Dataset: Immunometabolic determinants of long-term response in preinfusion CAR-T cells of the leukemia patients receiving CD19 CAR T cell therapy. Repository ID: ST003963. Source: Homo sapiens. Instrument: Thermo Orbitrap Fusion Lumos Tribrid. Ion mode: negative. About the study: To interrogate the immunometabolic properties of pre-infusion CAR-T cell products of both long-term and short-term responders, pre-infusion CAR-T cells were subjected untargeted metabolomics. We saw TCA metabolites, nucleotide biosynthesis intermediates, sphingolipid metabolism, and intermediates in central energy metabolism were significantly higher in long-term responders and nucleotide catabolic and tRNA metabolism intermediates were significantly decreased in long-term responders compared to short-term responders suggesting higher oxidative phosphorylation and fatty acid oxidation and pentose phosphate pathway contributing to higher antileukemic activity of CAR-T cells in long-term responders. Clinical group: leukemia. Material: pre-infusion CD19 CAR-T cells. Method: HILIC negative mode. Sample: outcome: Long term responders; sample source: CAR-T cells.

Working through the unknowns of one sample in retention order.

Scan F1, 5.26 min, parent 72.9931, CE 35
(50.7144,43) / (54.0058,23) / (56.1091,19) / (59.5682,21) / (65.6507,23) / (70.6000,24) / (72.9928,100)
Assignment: The ion is C2HO3-. A better scan would help confirm this. Much of the strong signal is not assigned to this ion. The spectrum may be mixed.

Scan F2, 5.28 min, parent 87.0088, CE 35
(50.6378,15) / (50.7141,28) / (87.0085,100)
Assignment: The ion is C3H3O3-. A better scan would help confirm this.

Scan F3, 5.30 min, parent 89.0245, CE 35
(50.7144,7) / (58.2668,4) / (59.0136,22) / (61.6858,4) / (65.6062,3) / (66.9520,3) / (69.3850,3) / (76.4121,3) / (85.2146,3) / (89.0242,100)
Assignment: The ion is C3H5O3-. A better scan would help confirm this.

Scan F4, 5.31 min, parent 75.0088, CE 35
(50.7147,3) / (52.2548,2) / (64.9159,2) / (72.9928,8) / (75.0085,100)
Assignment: The ion is C2H3O3-. A better scan would help confirm this.

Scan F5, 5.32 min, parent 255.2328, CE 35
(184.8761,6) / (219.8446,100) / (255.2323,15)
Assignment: Ion formula probably C16H31O2-. This spectrum alone may not be enough to confirm it. Much of the strong signal is not assigned to this ion. The spectrum may be mixed.

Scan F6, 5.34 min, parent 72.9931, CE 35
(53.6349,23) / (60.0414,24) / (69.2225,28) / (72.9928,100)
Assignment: The ion is C2HO3-. A better scan would help confirm this. The spectrum may be mixed.

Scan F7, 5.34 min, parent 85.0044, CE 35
(50.7149,2) / (57.9931,7) = CNO2- (loss of HCN) / (65.3775,2) / (85.0040,100) = precursor
Assignment: C2HN2O2-; most likely C2H2N2O2 as [M-H]-. No structure assigned. A better scan would help confirm this.

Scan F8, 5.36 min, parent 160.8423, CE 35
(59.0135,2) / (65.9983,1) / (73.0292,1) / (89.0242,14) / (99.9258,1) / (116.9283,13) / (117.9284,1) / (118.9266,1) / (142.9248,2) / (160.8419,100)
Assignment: No confident match or formula.
